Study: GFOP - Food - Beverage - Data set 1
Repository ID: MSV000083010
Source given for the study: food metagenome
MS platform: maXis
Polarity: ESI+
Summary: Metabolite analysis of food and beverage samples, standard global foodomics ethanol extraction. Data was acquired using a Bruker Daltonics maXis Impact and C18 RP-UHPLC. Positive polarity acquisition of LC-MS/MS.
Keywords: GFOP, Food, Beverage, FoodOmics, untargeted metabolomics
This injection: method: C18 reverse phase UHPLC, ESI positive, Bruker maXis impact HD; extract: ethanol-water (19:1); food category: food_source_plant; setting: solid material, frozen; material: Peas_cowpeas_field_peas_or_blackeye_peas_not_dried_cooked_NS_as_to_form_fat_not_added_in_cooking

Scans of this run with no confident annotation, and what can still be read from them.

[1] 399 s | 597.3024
339.279(5.09)|338.276(23.63)|337.273(100.00) C21H37O3+|335.070(5.06)|263.240(6.00)|173.023(3.80)|155.012(16.91)|109.103(5.88)
Result: Tentatively the lipid LPI 18:2 (C27H49O12P, [M+H]+).

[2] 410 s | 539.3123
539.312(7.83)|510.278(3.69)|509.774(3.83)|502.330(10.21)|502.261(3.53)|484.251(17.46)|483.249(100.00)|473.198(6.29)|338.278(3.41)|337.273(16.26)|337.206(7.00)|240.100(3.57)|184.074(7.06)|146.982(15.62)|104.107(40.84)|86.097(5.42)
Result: Neutral losses: C4H8 to 483.249. Low-mass fragments fit 104.107 C5H14NO+, 86.097 C5H12N+. Possible markers: 104.107 (choline). No formula scored well. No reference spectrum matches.

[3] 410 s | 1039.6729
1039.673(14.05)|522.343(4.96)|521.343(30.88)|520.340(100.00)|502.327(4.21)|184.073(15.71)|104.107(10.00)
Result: Ion formula probably C52H101N2O14P2+. Some main peaks are unassigned, so the spectrum may be mixed.

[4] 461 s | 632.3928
492.375(39.94)|491.374(100.00) C30H51O5+ loss of C2H8NO4P|337.109(5.98)|263.239(4.96)|198.148(10.30) C11H20NO2+|173.123(5.73)|109.100(12.92)
Result: Ion formula probably C32H59NO9P+.

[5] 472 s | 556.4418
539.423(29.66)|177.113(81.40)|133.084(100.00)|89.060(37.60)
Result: Ion formula C28H62NO9+; adduct and structure open.

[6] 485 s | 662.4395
662.442(14.44) C34H65NO9P+ (precursor)|622.028(7.45)|519.404(3.39)|460.282(5.55) C23H43NO6P+|365.117(3.35)|185.076(3.68)|184.073(100.00) C5H15NO4P+|133.086(6.07)|89.060(4.54)
Result: Ion formula probably C34H65NO9P+. Likely class: Glycerophospholipids.

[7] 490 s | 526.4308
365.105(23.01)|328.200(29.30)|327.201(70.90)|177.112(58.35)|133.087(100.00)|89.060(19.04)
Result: Ion C27H60NO8+, likely [M+NH4]+ of C27H56O8; structure open.

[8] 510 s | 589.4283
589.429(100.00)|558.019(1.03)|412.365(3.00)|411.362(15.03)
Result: Ion formula probably C30H62NaO9+. This ion alone may not settle the call.

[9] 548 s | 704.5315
543.481(14.47)|542.478(39.97) C32H64NO5+ loss of C6H10O5|526.477(7.42)|525.472(38.65)|524.468(100.00) C32H62NO4+ loss of C6H12O6|507.460(7.34)|506.459(24.00)|488.446(4.28)|316.288(5.35)|316.250(3.68)|299.279(4.85)|298.275(29.91) C18H36NO2+|286.237(4.23)|281.266(11.15)|280.264(51.46) C18H34NO+|263.241(9.23)|262.253(35.67) C18H32N+|250.253(3.56)|245.229(5.88)|244.227(12.46) C14H30NO2+
Result: Tentatively the lipid HexCer 32:1;O4 (C38H73NO10, [M+H]+).

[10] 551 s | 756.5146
614.485(4.06)|613.483(7.50)|600.497(3.72)|599.489(7.90)|598.492(43.68)|597.489(100.00) C39H65O4+ loss of C2H10NO5P|573.486(4.42) C37H65O4+ loss of C4H10NO5P|337.274(4.53) C21H37O3+|318.252(4.14)|317.247(10.28) C21H33O2+|306.280(4.21) C20H36NO+|261.222(8.91) C18H29O+|184.073(38.82) C5H15NO4P+|137.131(3.25)|133.099(3.44)
Result: Tentatively the lipid PE 36:4;O (C41H74NO9P, [M+H]+).

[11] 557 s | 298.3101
298.310(100.00) C19H40NO+ (precursor)|257.267(7.35)|256.263(32.23) C16H34NO+ loss of C3H6|256.211(3.08)|130.119(3.08)|116.109(6.98)|102.090(5.44)
Result: Ion C19H40NO+, likely [M+H]+ of C19H39NO; structure open. A better scan would help confirm this.

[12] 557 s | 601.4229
520.351(12.37)|491.355(11.56)|440.294(19.65) C28H40O4+•|427.282(11.74)|352.240(12.87) C24H32O2+•|340.241(23.66) C23H32O2+•|325.214(8.86)|299.197(9.31)|287.196(10.75)|247.169(13.77) C16H23O2+|234.160(10.35)|222.156(16.37)|221.153(100.00) C14H21O2+|209.135(9.63)|203.144(37.84) C14H19O+|197.133(8.77) C15H17+|183.116(9.99) C14H15+|181.124(12.15)|173.135(8.68)|165.091(47.46) C10H13O2+|163.114(10.12)|159.115(8.86)|151.078(11.47)|147.116(10.53) C11H15+|145.100(20.15)|133.099(9.27)|121.102(9.09)|119.087(11.29)
Result: Ion formula probably C40H57O4+.

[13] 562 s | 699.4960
697.495(4.76)|696.505(13.06)|575.500(11.51)|574.491(49.71)|573.489(100.00) C37H65O4+ loss of C2H7O4P|571.485(3.75)|336.262(3.08)|335.259(5.20) C21H35O3+|313.272(9.27)|261.220(9.21)|239.237(3.83)|183.042(11.81) C5H12O5P+|159.117(3.59)|135.116(4.50) C10H15+|121.099(3.79)|109.100(4.39)|107.084(3.31)|95.087(5.83)
Result: Ion formula probably C39H72O8P+. This ion alone may not settle the call.

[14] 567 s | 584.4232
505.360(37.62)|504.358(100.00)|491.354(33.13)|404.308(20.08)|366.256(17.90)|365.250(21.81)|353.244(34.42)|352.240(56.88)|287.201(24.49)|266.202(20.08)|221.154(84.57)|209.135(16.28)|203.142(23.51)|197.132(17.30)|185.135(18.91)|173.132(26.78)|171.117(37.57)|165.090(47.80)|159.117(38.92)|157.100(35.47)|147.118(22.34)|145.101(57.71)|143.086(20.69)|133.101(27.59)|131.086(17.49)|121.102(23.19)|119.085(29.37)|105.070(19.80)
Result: Low-mass fragments fit 171.117 C13H15+, 159.117 C12H15+, 145.101 C11H13+, 143.086 C11H11+, 133.101 C10H13+, 121.102 C9H13+, 119.085 C9H11+, 105.070 C8H9+. No formula scored well. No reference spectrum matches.

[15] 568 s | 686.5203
668.510(4.65) C38H70NO8+ loss of H2O|507.460(5.40)|506.457(14.10) C32H60NO3+ loss of C6H12O6|490.460(4.30) C32H60NO2+ loss of C6H12O7|489.449(6.53)|488.446(18.21) C32H58NO2+ loss of C6H14O7|476.447(6.21) C31H58NO2+|280.263(14.64) C18H34NO+|263.256(22.36)|262.253(100.00) C18H32N+|250.253(12.07) C17H32N+|245.226(4.98) C18H29+|244.228(4.98) C14H30NO2+|233.227(4.03) C17H29+
Result: Tentatively the lipid HexCer 32:2;O3 (C38H71NO9, [M+H]+).

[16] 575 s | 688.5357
527.488(10.20)|526.483(23.72) C32H64NO4+ loss of C6H10O5|510.480(5.34)|509.476(35.72)|508.473(100.00) C32H62NO3+ loss of C6H12O6|490.463(6.38) C32H60NO2+ loss of C6H14O7|283.282(4.82)|282.279(22.31) C18H36NO+|264.268(10.83) C18H34N+|247.244(3.60)|244.227(10.89) C14H30NO2+
Result: Tentatively the lipid HexCer 32:1;O3 (C38H73NO9, [M+H]+).

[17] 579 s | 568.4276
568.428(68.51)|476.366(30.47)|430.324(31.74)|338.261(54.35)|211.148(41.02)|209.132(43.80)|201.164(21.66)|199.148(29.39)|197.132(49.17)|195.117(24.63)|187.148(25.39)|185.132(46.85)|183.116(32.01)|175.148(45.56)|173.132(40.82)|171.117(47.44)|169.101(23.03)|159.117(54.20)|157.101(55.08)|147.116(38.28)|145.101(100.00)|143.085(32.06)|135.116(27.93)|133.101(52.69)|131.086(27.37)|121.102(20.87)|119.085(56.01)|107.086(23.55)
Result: Low-mass fragments fit 173.132 C13H17+, 171.117 C13H15+, 169.101 C13H13+, 159.117 C12H15+, 157.101 C12H13+, 147.116 C11H15+, 145.101 C11H13+, 143.085 C11H11+, 135.116 C10H15+, 133.101 C10H13+, 121.102 C9H13+, 119.085 C9H11+, 107.086 C8H11+. Tentative formulas, best first: C36H59NO2P+ (100% of fragment height). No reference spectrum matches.

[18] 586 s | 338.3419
338.342(100.00) C22H44NO+ (precursor)|321.316(45.85) C22H41O+ loss of NH3|303.306(42.94) C22H39+ loss of H2O + NH3|296.326(26.51)|163.149(24.63) C12H19+ loss of C10H25NO|156.138(31.69) C9H18NO+ loss of C13H26|153.127(28.83) C10H17O+ loss of C12H27N|149.132(68.46) C11H17+ loss of C11H27NO|142.123(37.30) C8H16NO+ loss of C14H28|139.112(28.54) C9H15O+ loss of C13H29N|135.116(94.78) C10H15+|128.107(53.03) C7H14NO+|125.096(38.45) C8H13O+|123.117(36.06) C9H15+|121.101(77.88) C9H13+|114.092(56.79) C6H12NO+|111.117(36.01) C8H15+|111.081(45.97) C7H11O+|109.101(52.93) C8H13+|107.085(51.32) C8H11+|100.076(46.63) C5H10NO+|97.101(72.02) C7H13+|97.066(45.56)|95.086(54.30) C7H11+|93.069(36.65) C7H9+|83.086(78.66) C6H11+|81.069(30.54) C6H9+|69.071(33.11) C5H9+
Result: Ion C22H44NO+, likely [M+H]+ of C22H43NO; structure open.

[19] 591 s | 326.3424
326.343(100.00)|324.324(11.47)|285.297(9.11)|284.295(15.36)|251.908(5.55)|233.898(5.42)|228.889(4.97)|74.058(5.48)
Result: Ion formula C21H44NO+; adduct and structure open. A better scan would help confirm this.
